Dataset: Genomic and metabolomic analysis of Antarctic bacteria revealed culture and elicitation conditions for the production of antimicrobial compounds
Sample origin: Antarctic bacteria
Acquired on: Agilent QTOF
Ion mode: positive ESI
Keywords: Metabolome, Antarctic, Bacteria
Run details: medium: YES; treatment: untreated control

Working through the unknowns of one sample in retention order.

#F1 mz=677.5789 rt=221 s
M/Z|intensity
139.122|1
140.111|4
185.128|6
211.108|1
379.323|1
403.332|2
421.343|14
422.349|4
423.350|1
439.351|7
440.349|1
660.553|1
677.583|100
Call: Formula candidates: C41H77N2O5+, score 0.33. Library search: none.

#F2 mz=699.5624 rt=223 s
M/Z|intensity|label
328.274|2|
422.428|2|
426.303|1|C27H40NO3+
443.325|35|C27H43N2O3+
444.332|9|
445.325|2|
699.567|100|precursor
Call: Tentative composition C43H75N2O5+.

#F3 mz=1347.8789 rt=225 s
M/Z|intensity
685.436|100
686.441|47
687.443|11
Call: The ion is C84H126NaO8P2+. Another ion of the same compound would help confirm this. Much of the strong signal is not assigned to this ion.

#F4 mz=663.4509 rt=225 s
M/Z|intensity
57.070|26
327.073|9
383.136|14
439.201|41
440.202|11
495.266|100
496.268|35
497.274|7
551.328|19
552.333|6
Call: Fragments with one fitting formula: 57.070 C4H9+. No confident formula. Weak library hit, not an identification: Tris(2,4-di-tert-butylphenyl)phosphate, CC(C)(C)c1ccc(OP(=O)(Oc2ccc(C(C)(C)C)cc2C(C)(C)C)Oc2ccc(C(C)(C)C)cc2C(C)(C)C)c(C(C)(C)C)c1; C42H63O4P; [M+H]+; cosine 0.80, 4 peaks.

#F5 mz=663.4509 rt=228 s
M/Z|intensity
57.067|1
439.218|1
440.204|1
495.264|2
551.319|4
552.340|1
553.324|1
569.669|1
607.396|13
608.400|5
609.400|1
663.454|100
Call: The ion is C42H64O4P+. This scan alone may not settle the call.

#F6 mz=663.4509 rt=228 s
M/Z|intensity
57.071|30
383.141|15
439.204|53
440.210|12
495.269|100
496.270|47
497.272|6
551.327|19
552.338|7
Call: Fragments with one fitting formula: 57.071 C4H9+. Formula candidates: C42H64O4P+, score 0.19. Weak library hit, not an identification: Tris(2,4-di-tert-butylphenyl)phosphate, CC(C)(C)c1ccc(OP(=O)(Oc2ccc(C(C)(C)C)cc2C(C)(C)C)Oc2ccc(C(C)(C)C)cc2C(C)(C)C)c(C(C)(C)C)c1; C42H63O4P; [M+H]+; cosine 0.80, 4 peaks.

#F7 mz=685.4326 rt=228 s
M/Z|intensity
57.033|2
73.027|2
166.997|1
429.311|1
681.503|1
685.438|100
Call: The ion is C42H63NaO4P+. Another ion of the same compound would help confirm this.

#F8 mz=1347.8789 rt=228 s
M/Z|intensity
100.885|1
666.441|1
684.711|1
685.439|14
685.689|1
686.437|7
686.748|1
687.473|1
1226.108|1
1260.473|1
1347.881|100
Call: The ion is C84H126NaO8P2+. Another ion of the same compound would help confirm this.

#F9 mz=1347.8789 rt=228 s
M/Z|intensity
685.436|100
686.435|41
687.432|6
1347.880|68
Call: The ion is C84H126NaO8P2+. Another ion of the same compound would help confirm this. Much of the strong signal is not assigned to this ion.

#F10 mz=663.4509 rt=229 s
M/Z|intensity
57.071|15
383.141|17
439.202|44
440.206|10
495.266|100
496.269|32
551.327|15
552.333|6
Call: Fragments with one fitting formula: 57.071 C4H9+. No confident formula. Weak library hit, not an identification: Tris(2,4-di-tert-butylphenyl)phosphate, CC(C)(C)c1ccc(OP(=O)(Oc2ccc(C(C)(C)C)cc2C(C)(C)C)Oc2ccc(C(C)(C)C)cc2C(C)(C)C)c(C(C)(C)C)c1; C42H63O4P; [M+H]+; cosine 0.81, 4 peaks.

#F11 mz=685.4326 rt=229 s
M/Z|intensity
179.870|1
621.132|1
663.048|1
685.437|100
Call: The ion is C42H63NaO4P+. Another ion of the same compound would help confirm this.

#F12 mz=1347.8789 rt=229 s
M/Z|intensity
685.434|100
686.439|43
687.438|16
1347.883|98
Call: The ion is C84H126NaO8P2+. Another ion of the same compound would help confirm this. Much of the strong signal is not assigned to this ion.

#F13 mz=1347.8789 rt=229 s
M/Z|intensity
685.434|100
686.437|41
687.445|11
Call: The ion is C84H126NaO8P2+. Another ion of the same compound would help confirm this. Much of the strong signal is not assigned to this ion.

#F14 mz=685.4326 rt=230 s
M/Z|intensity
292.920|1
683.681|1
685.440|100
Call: The ion is C42H63NaO4P+. Another ion of the same compound would help confirm this.

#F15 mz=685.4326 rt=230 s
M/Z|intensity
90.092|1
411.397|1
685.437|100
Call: The ion is C42H63NaO4P+. Another ion of the same compound would help confirm this.

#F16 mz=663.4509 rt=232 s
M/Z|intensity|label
58.074|1|
237.215|1|
282.233|1|
307.207|1|C22H27O+
383.132|1|
383.160|1|
439.210|1|
495.262|6|C30H40O4P+ (loss of C12H24)
496.260|1|
551.323|3|C34H48O4P+ (loss of C8H16)
551.365|1|C35H52O3P+ (loss of C7H12O)
552.330|1|
607.389|12|C38H56O4P+ (loss of C4H8)
608.387|3|
608.421|2|
609.388|2|
634.195|2|
663.451|100|precursor
Call: Likely Tris(2,4-di-tert-butylphenyl)phosphate, CC(C)(C)c1ccc(OP(=O)(Oc2ccc(C(C)(C)C)cc2C(C)(C)C)Oc2ccc(C(C)(C)C)cc2C(C)(C)C)c(C(C)(C)C)c1 (C42H63O4P, [M+H]+). Likely class: Organic phosphoric acids and derivatives.
Candidates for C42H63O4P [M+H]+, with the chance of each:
- 0.84 Tris(2,4-di-tert-butylphenyl)phosphate, CC(C)(C)c1ccc(OP(=O)(Oc2ccc(C(C)(C)C)cc2C(C)(C)C)Oc2ccc(C(C)(C)C)cc2C(C)(C)C)c(C(C)(C)C)c1
- 0.16 other

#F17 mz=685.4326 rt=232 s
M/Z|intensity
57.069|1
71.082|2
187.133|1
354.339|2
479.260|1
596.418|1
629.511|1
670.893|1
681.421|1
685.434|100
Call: The ion is C42H63NaO4P+. Another ion of the same compound would help confirm this.

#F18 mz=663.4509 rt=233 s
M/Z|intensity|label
57.072|1|
327.079|1|
328.086|1|
343.344|1|
345.152|2|
388.320|1|
439.196|1|
495.259|5|
496.272|3|
551.327|8|C34H48O4P+ (loss of C8H16)
552.353|1|
554.381|1|
607.389|14|C38H56O4P+ (loss of C4H8)
608.128|1|
608.394|7|
609.394|2|
613.084|1|
663.455|100|precursor
Call: Likely Tris(2,4-di-tert-butylphenyl)phosphate, CC(C)(C)c1ccc(OP(=O)(Oc2ccc(C(C)(C)C)cc2C(C)(C)C)Oc2ccc(C(C)(C)C)cc2C(C)(C)C)c(C(C)(C)C)c1 (C42H63O4P, [M+H]+). Likely class: Organic phosphoric acids and derivatives.
Candidates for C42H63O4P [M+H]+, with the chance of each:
- 0.86 Tris(2,4-di-tert-butylphenyl)phosphate, CC(C)(C)c1ccc(OP(=O)(Oc2ccc(C(C)(C)C)cc2C(C)(C)C)Oc2ccc(C(C)(C)C)cc2C(C)(C)C)c(C(C)(C)C)c1
- 0.14 other

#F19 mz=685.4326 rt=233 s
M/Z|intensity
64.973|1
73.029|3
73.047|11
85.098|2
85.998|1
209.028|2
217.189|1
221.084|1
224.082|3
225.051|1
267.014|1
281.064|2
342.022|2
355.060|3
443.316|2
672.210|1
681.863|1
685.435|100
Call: Tentative composition C42H63NaO4P+. Another ion of the same compound would help confirm this.

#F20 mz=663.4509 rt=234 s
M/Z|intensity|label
57.069|1|C4H9+
87.043|1|
117.093|1|
247.267|1|
327.073|1|
420.891|1|
430.911|1|
495.262|3|C30H40O4P+ (loss of C12H24)
495.295|1|
496.258|1|
551.321|3|
552.362|2|
607.391|14|C38H56O4P+ (loss of C4H8)
608.386|7|
609.408|1|C38H58O4P+ (loss of C4H6)
610.289|1|
660.003|1|
663.453|100|precursor
Call: Likely formula C42H63O4P ([M+H]+, ion C42H64O4P+). This scan alone may not settle the call.
Candidates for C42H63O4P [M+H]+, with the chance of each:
- 0.30 Tris(2,4-di-tert-butylphenyl)phosphate, CC(C)(C)c1ccc(OP(=O)(Oc2ccc(C(C)(C)C)cc2C(C)(C)C)Oc2ccc(C(C)(C)C)cc2C(C)(C)C)c(C(C)(C)C)c1
- 0.03 CC(C)(C)c1cc(OP(=O)(Oc2ccc(C(C)(C)C)cc2C(C)(C)C)Oc2ccc(C(C)(C)C)cc2C(C)(C)C)cc(C(C)(C)C)c1
- 0.03 tris(2,5-ditert-butylphenyl) phosphate, CC(C)(C)c1ccc(C(C)(C)C)c(OP(=O)(Oc2cc(C(C)(C)C)ccc2C(C)(C)C)Oc2cc(C(C)(C)C)ccc2C(C)(C)C)c1
- 0.64 other

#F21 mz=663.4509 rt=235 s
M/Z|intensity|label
327.087|6|
439.211|15|
495.261|23|C30H40O4P+ (loss of C12H24)
496.264|7|
497.297|5|
551.327|41|C34H48O4P+ (loss of C8H16)
552.330|16|
607.389|100|C38H56O4P+ (loss of C4H8)
608.393|60|
609.393|18|
663.454|85|precursor
Call: Likely Tris(2,4-di-tert-butylphenyl)phosphate, CC(C)(C)c1ccc(OP(=O)(Oc2ccc(C(C)(C)C)cc2C(C)(C)C)Oc2ccc(C(C)(C)C)cc2C(C)(C)C)c(C(C)(C)C)c1 (C42H63O4P, [M+H]+). Likely class: Organic phosphoric acids and derivatives.
Candidates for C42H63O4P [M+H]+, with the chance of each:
- 0.87 Tris(2,4-di-tert-butylphenyl)phosphate, CC(C)(C)c1ccc(OP(=O)(Oc2ccc(C(C)(C)C)cc2C(C)(C)C)Oc2ccc(C(C)(C)C)cc2C(C)(C)C)c(C(C)(C)C)c1
- 0.13 other

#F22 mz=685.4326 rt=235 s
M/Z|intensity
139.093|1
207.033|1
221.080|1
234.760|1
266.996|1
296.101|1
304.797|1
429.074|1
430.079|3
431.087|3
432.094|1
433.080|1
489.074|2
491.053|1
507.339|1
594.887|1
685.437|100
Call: The ion is C42H63NaO4P+. Another ion of the same compound would help confirm this.

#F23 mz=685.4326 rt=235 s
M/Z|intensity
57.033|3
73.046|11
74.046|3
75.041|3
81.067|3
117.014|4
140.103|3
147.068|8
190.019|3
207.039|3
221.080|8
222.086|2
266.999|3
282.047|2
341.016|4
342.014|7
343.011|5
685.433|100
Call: Fragments with one fitting formula: 57.033 C3H5O+. No confident formula. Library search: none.

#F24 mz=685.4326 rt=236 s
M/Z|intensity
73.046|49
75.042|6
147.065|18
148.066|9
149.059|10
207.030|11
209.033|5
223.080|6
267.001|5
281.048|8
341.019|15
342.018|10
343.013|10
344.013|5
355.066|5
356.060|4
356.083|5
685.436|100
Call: Tentative composition C42H63NaO4P+. Another ion of the same compound would help confirm this.

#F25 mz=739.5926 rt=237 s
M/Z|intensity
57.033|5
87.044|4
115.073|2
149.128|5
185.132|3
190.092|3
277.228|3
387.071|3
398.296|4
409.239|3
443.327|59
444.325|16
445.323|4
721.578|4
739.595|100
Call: Fragments with one fitting formula: 87.044 C4H7O2+, 57.033 C3H5O+. No confident formula. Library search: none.
